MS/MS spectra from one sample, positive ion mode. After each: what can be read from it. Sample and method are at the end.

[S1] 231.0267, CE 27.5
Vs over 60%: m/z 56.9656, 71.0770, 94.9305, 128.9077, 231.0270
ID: Reads as inorganic or metal-containing ion. Estimated probability 0.80.

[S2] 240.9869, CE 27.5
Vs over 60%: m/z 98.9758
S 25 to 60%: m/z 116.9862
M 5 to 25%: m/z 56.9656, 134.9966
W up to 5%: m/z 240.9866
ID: Reads as inorganic or metal-containing ion. Estimated probability 0.80.

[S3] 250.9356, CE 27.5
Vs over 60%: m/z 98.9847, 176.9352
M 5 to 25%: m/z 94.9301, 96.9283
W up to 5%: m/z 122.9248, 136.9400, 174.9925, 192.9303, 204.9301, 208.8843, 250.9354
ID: Reads as inorganic or metal-containing ion. Estimated probability 0.80.

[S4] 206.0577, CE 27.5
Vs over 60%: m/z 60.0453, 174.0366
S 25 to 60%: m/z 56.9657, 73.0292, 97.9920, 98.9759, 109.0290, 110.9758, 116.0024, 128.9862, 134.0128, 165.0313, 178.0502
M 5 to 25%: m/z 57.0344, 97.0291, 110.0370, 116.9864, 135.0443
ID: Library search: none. No formula scored well. Small ions: 109.0290 C6H5O2+.

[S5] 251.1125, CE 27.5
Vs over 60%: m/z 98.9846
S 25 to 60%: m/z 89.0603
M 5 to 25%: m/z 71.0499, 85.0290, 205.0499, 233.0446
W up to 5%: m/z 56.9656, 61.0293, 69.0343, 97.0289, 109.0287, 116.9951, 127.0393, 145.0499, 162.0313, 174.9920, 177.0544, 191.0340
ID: C10H19O7+; most likely C10H18O7 as [M+H]+. No structure assigned. Much of the strong signal is not assigned to this ion.

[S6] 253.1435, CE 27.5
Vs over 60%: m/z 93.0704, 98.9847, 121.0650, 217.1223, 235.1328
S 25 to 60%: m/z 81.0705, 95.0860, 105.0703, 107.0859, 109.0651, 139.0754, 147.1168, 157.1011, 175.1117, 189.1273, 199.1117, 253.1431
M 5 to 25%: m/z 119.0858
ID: The ion is C14H21O4+. Estimated probability 1.00.
Assigned peaks: 81.0705 C6H9+ | 93.0704 C7H9+ | 95.0860 C7H11+ | 105.0703 C8H9+ | 107.0859 C8H11+ | 109.0651 C7H9O+ | 119.0858 C9H11+ | 121.0650 C8H9O+ | 139.0754 C8H11O2+ | 147.1168 C11H15+ | 157.1011 C12H13+ loss of C2H8O4 | 175.1117 C12H15O+ loss of C2H6O3 | 189.1273 C13H17O+ loss of CH2O2 + H2O | 199.1117 C14H15O+ loss of 3 H2O | 217.1223 C14H17O2+ loss of 2 H2O | 235.1328 C14H19O3+ loss of H2O | 253.1431 precursor

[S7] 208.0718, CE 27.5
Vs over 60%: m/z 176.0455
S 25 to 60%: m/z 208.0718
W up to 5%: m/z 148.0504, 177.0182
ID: C9H10N3O3+; most likely C9H9N3O3 as [M+H]+. No structure assigned. Estimated probability 0.89.
Chance of each structure for C9H9N3O3 [M+H]+: 0.48 methyl N-(6-hydroxy-1H-benzimidazol-2-yl)carbamate, COC(=O)Nc1nc2ccc(O)cc2[nH]1 | 0.05 methyl N-(4-hydroxy-1H-benzimidazol-2-yl)carbamate, COC(=O)Nc1nc2c(O)cccc2[nH]1 | 0.47 other
Assigned peaks: 176.0455 C8H6N3O2+ loss of CH4O | 208.0718 precursor

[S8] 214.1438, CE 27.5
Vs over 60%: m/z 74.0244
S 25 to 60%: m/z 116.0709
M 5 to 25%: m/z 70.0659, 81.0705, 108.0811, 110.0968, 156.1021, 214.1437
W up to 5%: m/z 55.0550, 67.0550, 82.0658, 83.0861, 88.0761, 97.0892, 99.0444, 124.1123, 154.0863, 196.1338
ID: C11H20NO3+; most likely C11H19NO3 as [M+H]+. No structure assigned. Likely class: Carboxylic acids and derivatives. Estimated probability 0.79.
Assigned peaks: 55.0550 C4H7+ | 70.0659 C4H8N+ | 74.0244 C2H4NO2+ | 81.0705 C6H9+ | 82.0658 C5H8N+ | 83.0861 C6H11+ | 108.0811 C7H10N+ | 110.0968 C7H12N+ | 116.0709 C5H10NO2+ loss of C6H10O | 156.1021 C8H14NO2+ loss of C3H6O | 214.1437 precursor

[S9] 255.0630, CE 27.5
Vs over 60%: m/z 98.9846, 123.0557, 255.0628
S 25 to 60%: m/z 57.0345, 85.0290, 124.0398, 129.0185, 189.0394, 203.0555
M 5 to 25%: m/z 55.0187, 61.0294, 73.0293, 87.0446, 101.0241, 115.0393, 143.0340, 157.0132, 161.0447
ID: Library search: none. No formula scored well. Small ions: 161.0447 C6H9O5+, 157.0132 C6H5O5+, 143.0340 C6H7O4+, 129.0185 C5H5O4+, 124.0398 C6H6NO2+, 123.0557 C6H7N2O+, 115.0393 C5H7O3+, 87.0446 C4H7O2+, 85.0290 C4H5O2+.

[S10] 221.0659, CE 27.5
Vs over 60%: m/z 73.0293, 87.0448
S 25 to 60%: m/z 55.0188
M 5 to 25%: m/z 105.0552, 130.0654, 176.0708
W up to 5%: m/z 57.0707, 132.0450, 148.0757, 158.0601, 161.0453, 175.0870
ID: Best ion formula, uncertain: C8H13O7+. This spectrum alone may not be enough to confirm it. Estimated probability 0.77.
Assigned peaks: 55.0188 C3H3O+ | 73.0293 C3H5O2+ | 87.0448 C4H7O2+ | 105.0552 C4H9O3+

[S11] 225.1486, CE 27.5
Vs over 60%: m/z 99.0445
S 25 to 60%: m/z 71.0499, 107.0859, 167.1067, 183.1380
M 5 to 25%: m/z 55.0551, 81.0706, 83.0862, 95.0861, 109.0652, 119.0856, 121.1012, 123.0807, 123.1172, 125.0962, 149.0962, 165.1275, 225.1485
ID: C13H21O3+; most likely C13H20O3 as [M+H]+. No structure assigned. Estimated probability 0.85.
Assigned peaks: 55.0551 C4H7+ | 71.0499 C4H7O+ | 81.0706 C6H9+ | 83.0862 C6H11+ | 95.0861 C7H11+ | 99.0445 C5H7O2+ | 107.0859 C8H11+ | 109.0652 C7H9O+ | 119.0856 C9H11+ | 121.1012 C9H13+ | 123.0807 C8H11O+ | 123.1172 C9H15+ | 125.0962 C8H13O+ | 149.0962 C10H13O+ loss of C3H8O2 | 165.1275 C11H17O+ loss of C2H4O2 | 167.1067 C10H15O2+ loss of C3H6O | 183.1380 C11H19O2+ loss of C2H2O | 225.1485 precursor

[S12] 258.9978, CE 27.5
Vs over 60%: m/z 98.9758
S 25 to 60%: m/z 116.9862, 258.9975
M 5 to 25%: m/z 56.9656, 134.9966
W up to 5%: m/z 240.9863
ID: Reads as inorganic or metal-containing ion. Estimated probability 0.80.

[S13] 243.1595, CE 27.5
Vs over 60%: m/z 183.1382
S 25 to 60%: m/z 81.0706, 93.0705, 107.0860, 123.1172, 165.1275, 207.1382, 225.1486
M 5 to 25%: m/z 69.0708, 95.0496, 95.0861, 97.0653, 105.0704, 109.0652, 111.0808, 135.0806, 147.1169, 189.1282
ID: C13H23O4+; most likely C13H22O4 as [M+H]+. No structure assigned. Estimated probability 0.80.
Assigned peaks: 69.0708 C5H9+ | 81.0706 C6H9+ | 93.0705 C7H9+ | 95.0496 C6H7O+ | 95.0861 C7H11+ | 97.0653 C6H9O+ | 105.0704 C8H9+ | 107.0860 C8H11+ | 109.0652 C7H9O+ | 111.0808 C7H11O+ | 123.1172 C9H15+ | 147.1169 C11H15+ loss of C2H8O4 | 165.1275 C11H17O+ loss of C2H6O3 | 183.1382 C11H19O2+ loss of C2H4O2 | 189.1282 C13H17O+ loss of 3 H2O | 207.1382 C13H19O2+ loss of 2 H2O | 225.1486 C13H21O3+ loss of H2O

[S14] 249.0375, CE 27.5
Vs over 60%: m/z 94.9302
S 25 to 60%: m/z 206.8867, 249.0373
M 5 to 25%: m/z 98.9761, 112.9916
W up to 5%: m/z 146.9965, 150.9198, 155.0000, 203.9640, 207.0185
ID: Reads as inorganic or metal-containing ion. Estimated probability 0.80.

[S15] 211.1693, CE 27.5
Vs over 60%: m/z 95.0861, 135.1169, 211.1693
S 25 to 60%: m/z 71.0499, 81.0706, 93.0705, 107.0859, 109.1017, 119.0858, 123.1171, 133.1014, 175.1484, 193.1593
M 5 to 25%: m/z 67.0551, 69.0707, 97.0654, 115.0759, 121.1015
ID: C13H23O2+; most likely C13H22O2 as [M+H]+. No structure assigned. Estimated probability 0.80.
Assigned peaks: 67.0551 C5H7+ | 69.0707 C5H9+ | 71.0499 C4H7O+ | 81.0706 C6H9+ | 93.0705 C7H9+ | 95.0861 C7H11+ | 97.0654 C6H9O+ | 107.0859 C8H11+ | 109.1017 C8H13+ | 115.0759 C6H11O2+ loss of C7H12 | 121.1015 C9H13+ loss of C4H10O2 | 123.1171 C9H15+ loss of C4H8O2 | 133.1014 C10H13+ loss of C3H10O2 | 135.1169 C10H15+ loss of C3H8O2 | 175.1484 C13H19+ loss of 2 H2O | 193.1593 C13H21O+ loss of H2O | 211.1693 precursor

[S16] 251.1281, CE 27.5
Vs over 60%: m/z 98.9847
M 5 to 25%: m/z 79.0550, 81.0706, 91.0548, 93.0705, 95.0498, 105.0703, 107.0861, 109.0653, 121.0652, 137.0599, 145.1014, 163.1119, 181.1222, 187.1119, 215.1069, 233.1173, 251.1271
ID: The ion is C14H19O4+. Much of the strong signal is not assigned to this ion.

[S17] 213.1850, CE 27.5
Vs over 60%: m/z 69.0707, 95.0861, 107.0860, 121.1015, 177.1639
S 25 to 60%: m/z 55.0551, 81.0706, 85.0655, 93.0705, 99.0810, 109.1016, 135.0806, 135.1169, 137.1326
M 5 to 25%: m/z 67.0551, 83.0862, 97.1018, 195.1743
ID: C13H25O2+; most likely C13H24O2 as [M+H]+. No structure assigned. Estimated probability 0.89.
Assigned peaks: 55.0551 C4H7+ | 67.0551 C5H7+ | 69.0707 C5H9+ | 81.0706 C6H9+ | 83.0862 C6H11+ | 85.0655 C5H9O+ | 93.0705 C7H9+ | 95.0861 C7H11+ | 97.1018 C7H13+ | 99.0810 C6H11O+ | 107.0860 C8H11+ | 109.1016 C8H13+ | 135.1169 C10H15+ loss of C3H10O2 | 137.1326 C10H17+ loss of C3H8O2 | 177.1639 C13H21+ loss of 2 H2O | 195.1743 C13H23O+ loss of H2O

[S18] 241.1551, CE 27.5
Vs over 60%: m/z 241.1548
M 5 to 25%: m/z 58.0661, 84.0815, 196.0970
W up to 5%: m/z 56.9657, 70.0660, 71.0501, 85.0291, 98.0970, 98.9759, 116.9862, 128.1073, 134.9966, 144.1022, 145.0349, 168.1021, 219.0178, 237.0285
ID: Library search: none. No formula scored well. Precursor loses C2H7N to 196.0970. Small ions: 168.1021 C9H14NO2+, 144.1022 C7H14NO2+, 128.1073 C7H14NO+, 98.0970 C6H12N+.

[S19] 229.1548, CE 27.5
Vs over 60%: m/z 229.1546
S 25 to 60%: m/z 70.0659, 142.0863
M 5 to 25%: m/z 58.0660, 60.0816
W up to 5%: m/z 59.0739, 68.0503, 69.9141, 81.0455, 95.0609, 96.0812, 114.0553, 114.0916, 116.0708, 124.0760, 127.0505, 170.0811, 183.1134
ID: [M]+ of C11H21N2O3; best candidate, uncertain: Tmap, CC(C(=O)N1CCCC1C(=O)[O-])[N+](C)(C)C. Likely class: Carboxylic acids and derivatives. Estimated probability 0.69.
Chance of each structure for C11H20N2O3 [M]+: 0.69 Tmap, CC(C(=O)N1CCCC1C(=O)[O-])[N+](C)(C)C | 0.31 other
Assigned peaks: 58.0660 C3H8N+ | 60.0816 C3H10N+ | 70.0659 C4H8N+ | 81.0455 C4H5N2+ | 95.0609 C5H7N2+ | 114.0553 C5H8NO2+ | 114.0916 C6H12NO+ | 124.0760 C7H10NO+ | 142.0863 C7H12NO2+ loss of C4H9NO | 170.0811 C8H12NO3+ loss of C3H9N | 183.1134 C9H15N2O2+ loss of C2H6O | 229.1546 precursor

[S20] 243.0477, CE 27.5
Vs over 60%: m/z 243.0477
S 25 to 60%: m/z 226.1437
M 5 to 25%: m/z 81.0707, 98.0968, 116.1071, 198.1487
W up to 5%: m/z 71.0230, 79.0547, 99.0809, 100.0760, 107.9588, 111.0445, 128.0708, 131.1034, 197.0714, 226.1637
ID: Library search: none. No formula scored well. Small ions: 111.0445 C6H7O2+, 79.0547 C6H7+.

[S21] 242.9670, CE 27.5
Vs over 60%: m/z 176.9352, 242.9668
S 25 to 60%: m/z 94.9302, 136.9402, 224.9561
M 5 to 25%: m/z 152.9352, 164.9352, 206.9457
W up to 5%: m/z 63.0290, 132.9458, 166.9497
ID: Reads as inorganic or metal-containing ion. Estimated probability 0.80.

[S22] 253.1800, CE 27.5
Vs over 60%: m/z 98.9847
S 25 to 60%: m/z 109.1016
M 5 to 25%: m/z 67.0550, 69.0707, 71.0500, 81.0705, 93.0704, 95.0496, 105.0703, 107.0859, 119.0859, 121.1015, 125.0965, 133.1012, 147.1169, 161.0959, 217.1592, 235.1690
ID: Best ion formula, uncertain: C15H25O3+. This spectrum alone may not be enough to confirm it. Estimated probability 0.58.
Assigned peaks: 67.0550 C5H7+ | 69.0707 C5H9+ | 71.0500 C4H7O+ | 81.0705 C6H9+ | 93.0704 C7H9+ | 95.0496 C6H7O+ | 105.0703 C8H9+ | 107.0859 C8H11+ | 109.1016 C8H13+ | 119.0859 C9H11+ | 121.1015 C9H13+ | 125.0965 C8H13O+ | 133.1012 C10H13+ | 147.1169 C11H15+ | 217.1592 C15H21O+ loss of 2 H2O | 235.1690 C15H23O2+ loss of H2O

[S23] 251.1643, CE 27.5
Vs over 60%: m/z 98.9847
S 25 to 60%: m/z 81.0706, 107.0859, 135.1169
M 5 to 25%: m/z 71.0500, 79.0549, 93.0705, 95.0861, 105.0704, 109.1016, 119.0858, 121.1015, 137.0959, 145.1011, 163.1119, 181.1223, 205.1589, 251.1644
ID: The ion is C15H23O3+. Estimated probability 1.00.
Assigned peaks: 71.0500 C4H7O+ | 79.0549 C6H7+ | 81.0706 C6H9+ | 93.0705 C7H9+ | 95.0861 C7H11+ | 105.0704 C8H9+ | 107.0859 C8H11+ | 109.1016 C8H13+ | 119.0858 C9H11+ | 121.1015 C9H13+ | 135.1169 C10H15+ | 137.0959 C9H13O+ | 145.1011 C11H13+ | 163.1119 C11H15O+ loss of C4H8O2 | 181.1223 C11H17O2+ loss of C4H6O | 205.1589 C14H21O+ loss of CH2O2 | 251.1644 precursor

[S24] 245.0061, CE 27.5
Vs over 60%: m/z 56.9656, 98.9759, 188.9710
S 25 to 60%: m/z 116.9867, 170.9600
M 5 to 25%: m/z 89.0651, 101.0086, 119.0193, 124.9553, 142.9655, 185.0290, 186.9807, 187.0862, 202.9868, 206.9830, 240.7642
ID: Reads as inorganic or metal-containing ion. Estimated probability 0.65.

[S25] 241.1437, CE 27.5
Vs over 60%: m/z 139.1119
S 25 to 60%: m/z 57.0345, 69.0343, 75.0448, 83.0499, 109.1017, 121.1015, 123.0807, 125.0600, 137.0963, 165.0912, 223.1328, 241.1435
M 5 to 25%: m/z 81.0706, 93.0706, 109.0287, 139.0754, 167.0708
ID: C13H21O4+; most likely C13H20O4 as [M+H]+. No structure assigned. Estimated probability 0.84.
Chance of each structure for C13H20O4 [M+H]+: 0.12 CC1=CC(=O)CC(C)(C)C1C(=O)C(O)C(C)O (in silico) | 0.05 CC1=CC(=O)CC(C)(C)C12OC(C)C(O)C2O | 0.83 other
Assigned peaks: 57.0345 C3H5O+ | 69.0343 C4H5O+ | 75.0448 C3H7O2+ | 81.0706 C6H9+ | 83.0499 C5H7O+ | 93.0706 C7H9+ | 109.0287 C6H5O2+ | 109.1017 C8H13+ | 121.1015 C9H13+ | 123.0807 C8H11O+ | 125.0600 C7H9O2+ | 137.0963 C9H13O+ | 139.0754 C8H11O2+ | 139.1119 C9H15O+ | 165.0912 C10H13O2+ loss of C3H8O2 | 167.0708 C9H11O3+ loss of C4H10O | 223.1328 C13H19O3+ loss of H2O | 241.1435 precursor

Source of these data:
Source given for the study: Bergenia purpurascens
Mass spectrometer: Q Exactive
Data set: Reference metabolome of Bergenia purpurascens, several tissues, redundant spectra removed
